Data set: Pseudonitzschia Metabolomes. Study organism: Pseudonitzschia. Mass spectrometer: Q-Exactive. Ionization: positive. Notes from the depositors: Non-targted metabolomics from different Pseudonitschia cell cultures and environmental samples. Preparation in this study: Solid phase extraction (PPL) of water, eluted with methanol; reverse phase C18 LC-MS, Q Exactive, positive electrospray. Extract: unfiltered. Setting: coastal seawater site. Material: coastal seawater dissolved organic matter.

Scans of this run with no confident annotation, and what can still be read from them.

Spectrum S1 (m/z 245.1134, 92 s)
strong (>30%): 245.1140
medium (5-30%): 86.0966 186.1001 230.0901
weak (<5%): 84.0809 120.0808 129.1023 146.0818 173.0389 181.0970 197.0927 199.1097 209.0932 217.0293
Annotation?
Fragments with one fitting formula: 146.0818 C6H12NO3+, 86.0966 C5H12N+, 84.0809 C5H10N+. Often a marker: 86.0966 (leucine or isoleucine immonium), 84.0809 (lysine or pipecolate immonium); isomers are possible.

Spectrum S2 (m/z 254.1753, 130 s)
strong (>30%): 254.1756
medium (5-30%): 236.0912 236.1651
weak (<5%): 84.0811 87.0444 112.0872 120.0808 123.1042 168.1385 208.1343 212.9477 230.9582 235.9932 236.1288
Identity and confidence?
Fragments with one fitting formula: 168.1385 C10H18NO+, 120.0808 C8H10N+, 87.0444 C4H7O2+, 84.0811 C5H10N+. Often a marker: 120.0808 (phenylalanine immonium), 84.0811 (lysine or pipecolate immonium); isomers are possible.

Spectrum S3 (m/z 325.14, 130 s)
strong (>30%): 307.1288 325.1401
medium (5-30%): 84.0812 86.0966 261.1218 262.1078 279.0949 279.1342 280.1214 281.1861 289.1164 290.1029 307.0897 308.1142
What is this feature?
Fragments with one fitting formula: 86.0966 C5H12N+, 84.0812 C5H10N+. Often a marker: 86.0966 (leucine or isoleucine immonium), 84.0812 (lysine or pipecolate immonium); isomers are possible.

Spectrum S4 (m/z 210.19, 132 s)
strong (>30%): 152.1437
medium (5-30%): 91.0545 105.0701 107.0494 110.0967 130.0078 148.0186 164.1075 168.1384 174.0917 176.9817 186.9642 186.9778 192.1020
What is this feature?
No annotation.

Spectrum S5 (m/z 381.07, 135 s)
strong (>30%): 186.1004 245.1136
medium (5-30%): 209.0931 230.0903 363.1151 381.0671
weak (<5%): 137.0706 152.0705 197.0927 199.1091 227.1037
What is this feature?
No confident match or formula.

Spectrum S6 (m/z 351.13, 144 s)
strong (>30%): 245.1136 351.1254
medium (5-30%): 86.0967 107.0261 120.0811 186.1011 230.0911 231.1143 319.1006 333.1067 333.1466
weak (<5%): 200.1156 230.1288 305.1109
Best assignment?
Fragments with one fitting formula: 120.0811 C8H10N+, 86.0967 C5H12N+.

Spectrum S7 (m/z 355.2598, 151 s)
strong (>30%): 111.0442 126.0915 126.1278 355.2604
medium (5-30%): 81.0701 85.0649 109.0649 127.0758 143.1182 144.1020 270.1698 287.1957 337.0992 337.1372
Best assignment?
Fragments with one fitting formula: 143.1182 C7H15N2O+, 127.0758 C7H11O2+, 126.1278 C8H16N+, 126.0915 C7H12NO+, 111.0442 C6H7O2+, 109.0649 C7H9O+, 85.0649 C5H9O+, 81.0701 C6H9+.

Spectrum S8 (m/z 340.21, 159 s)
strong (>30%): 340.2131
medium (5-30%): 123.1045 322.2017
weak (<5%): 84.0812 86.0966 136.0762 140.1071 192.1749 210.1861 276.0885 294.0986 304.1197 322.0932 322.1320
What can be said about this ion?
Fragments with one fitting formula: 136.0762 C8H10NO+, 86.0966 C5H12N+, 84.0812 C5H10N+. Often a marker: 86.0966 (leucine or isoleucine immonium); isomers are possible.

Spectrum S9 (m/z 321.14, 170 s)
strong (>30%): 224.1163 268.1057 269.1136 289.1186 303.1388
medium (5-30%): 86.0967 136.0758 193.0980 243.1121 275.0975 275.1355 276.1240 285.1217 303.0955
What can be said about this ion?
Fragments with one fitting formula: 136.0758 C8H10NO+, 86.0967 C5H12N+.

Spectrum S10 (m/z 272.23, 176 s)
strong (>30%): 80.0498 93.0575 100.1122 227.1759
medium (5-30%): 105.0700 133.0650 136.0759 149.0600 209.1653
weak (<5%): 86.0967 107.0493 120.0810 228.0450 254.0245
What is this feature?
No confident match or formula.

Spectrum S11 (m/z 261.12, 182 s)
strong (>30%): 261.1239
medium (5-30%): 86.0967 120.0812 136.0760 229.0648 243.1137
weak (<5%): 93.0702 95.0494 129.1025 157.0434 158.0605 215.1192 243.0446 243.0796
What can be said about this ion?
Fragments with one fitting formula: 136.0760 C8H10NO+, 129.1025 C6H13N2O+, 120.0812 C8H10N+, 95.0494 C6H7O+, 93.0702 C7H9+, 86.0967 C5H12N+. Often a marker: 136.0760 (tyrosine immonium), 120.0812 (phenylalanine immonium), 86.0967 (leucine or isoleucine immonium); isomers are possible.

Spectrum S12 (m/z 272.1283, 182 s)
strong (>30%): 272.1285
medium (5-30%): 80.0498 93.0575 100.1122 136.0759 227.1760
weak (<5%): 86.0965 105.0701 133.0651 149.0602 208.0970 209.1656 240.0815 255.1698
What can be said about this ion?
Fragments with one fitting formula: 136.0759 C8H10NO+, 105.0701 C8H9+, 100.1122 C6H14N+, 86.0965 C5H12N+, 80.0498 C5H6N+. Often a marker: 136.0759 (tyrosine immonium); isomers are possible.

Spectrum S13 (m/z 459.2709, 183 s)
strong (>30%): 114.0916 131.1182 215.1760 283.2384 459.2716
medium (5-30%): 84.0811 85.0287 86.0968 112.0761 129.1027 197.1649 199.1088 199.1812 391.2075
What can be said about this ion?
Fragments with one fitting formula: 131.1182 C6H15N2O+, 129.1027 C6H13N2O+, 114.0916 C6H12NO+, 112.0761 C6H10NO+, 86.0968 C5H12N+, 85.0287 C4H5O2+, 84.0811 C5H10N+. Often a marker: 86.0968 (leucine or isoleucine immonium); isomers are possible.

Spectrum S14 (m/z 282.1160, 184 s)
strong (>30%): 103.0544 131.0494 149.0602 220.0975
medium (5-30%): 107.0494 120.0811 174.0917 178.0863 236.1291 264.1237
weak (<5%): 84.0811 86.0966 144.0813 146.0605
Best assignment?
Fragments with one fitting formula: 120.0811 C8H10N+, 107.0494 C7H7O+, 103.0544 C8H7+.

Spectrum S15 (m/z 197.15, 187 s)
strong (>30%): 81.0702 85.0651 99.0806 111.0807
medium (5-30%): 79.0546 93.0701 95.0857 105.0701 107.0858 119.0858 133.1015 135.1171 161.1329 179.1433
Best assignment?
Possibly a dimer of the ion at 99.0806.
